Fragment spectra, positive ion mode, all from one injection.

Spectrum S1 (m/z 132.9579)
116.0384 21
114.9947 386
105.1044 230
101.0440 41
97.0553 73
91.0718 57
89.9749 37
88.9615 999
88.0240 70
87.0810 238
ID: Reads as inorganic or metal-containing ion. This scan alone may not settle the call. Confidence 0.73. Retention 6.3 min.

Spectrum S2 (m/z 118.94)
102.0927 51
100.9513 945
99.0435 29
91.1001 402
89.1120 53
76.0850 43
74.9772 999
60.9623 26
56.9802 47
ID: Reads as inorganic or metal-containing ion. This scan alone may not settle the call. Confidence 0.78. Retention 6.1 min.

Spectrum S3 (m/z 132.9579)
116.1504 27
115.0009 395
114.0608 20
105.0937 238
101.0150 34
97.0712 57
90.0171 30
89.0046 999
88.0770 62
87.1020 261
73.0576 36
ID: Reads as inorganic or metal-containing ion. This scan alone may not settle the call. Confidence 0.78. Retention 6.3 min.

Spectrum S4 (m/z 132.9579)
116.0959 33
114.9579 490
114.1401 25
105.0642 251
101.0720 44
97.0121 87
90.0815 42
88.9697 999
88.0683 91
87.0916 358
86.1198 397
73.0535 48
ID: Reads as inorganic or metal-containing ion. This scan alone may not settle the call. Confidence 0.68. Retention 6.2 min.

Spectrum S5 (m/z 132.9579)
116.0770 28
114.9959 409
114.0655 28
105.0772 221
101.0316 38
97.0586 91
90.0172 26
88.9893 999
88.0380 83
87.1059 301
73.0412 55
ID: Reads as inorganic or metal-containing ion. This scan alone may not settle the call. Confidence 0.70. Retention 6.2 min.

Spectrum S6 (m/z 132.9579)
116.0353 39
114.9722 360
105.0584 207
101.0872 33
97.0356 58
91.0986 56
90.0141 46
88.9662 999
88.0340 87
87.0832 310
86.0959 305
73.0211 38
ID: Reads as inorganic or metal-containing ion. This scan alone may not settle the call. Confidence 0.73. Retention 6.3 min.

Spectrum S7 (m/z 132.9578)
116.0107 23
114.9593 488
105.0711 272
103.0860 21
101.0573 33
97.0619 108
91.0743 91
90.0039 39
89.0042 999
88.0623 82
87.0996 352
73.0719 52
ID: Reads as inorganic or metal-containing ion. This scan alone may not settle the call. Confidence 0.70. Retention 6.2 min.

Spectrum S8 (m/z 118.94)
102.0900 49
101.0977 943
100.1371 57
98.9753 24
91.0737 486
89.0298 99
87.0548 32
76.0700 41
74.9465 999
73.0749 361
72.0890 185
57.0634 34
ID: Reads as inorganic or metal-containing ion. This scan alone may not settle the call. Confidence 0.78. Retention 6.3 min.

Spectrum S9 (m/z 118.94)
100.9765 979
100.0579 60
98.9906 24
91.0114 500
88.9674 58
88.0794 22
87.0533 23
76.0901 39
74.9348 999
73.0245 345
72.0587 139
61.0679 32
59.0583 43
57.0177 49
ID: Reads as inorganic or metal-containing ion. This scan alone may not settle the call. Confidence 0.78. Retention 6.2 min.

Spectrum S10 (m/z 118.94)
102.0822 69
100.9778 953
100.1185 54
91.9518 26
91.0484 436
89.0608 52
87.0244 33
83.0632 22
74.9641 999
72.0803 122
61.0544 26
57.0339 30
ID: Reads as inorganic or metal-containing ion. This scan alone may not settle the call. Confidence 0.78. Retention 6.2 min.

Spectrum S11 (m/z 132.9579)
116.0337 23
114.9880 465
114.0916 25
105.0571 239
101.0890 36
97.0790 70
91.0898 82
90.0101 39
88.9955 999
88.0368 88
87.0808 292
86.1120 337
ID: Reads as inorganic or metal-containing ion. This scan alone may not settle the call. Confidence 0.74. Retention 6.2 min.

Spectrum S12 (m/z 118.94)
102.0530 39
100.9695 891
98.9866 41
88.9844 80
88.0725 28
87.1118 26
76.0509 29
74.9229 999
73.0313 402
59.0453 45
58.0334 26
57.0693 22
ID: Reads as inorganic or metal-containing ion. Confidence 0.80. Retention 6.3 min.

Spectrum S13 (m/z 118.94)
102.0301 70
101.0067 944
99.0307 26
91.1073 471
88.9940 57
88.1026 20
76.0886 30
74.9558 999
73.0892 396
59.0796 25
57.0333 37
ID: Reads as inorganic or metal-containing ion. This scan alone may not settle the call. Confidence 0.78. Retention 6.2 min.

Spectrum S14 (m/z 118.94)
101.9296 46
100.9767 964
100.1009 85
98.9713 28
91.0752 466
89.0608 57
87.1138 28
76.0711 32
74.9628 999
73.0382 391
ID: Reads as inorganic or metal-containing ion. This scan alone may not settle the call. Confidence 0.78. Retention 6.2 min.

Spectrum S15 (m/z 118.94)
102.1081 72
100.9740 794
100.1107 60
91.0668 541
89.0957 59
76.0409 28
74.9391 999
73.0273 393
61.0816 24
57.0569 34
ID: Reads as inorganic or metal-containing ion. This scan alone may not settle the call. Confidence 0.78. Retention 6.2 min.

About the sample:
Mass spectrometer: LTQ Orbitrap Velos (Thermo Scientific)
Study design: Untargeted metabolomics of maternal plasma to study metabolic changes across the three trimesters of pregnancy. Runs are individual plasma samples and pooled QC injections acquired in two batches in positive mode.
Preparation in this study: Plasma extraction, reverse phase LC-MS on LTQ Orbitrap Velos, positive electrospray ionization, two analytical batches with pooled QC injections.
Run type: pooled QC
Project: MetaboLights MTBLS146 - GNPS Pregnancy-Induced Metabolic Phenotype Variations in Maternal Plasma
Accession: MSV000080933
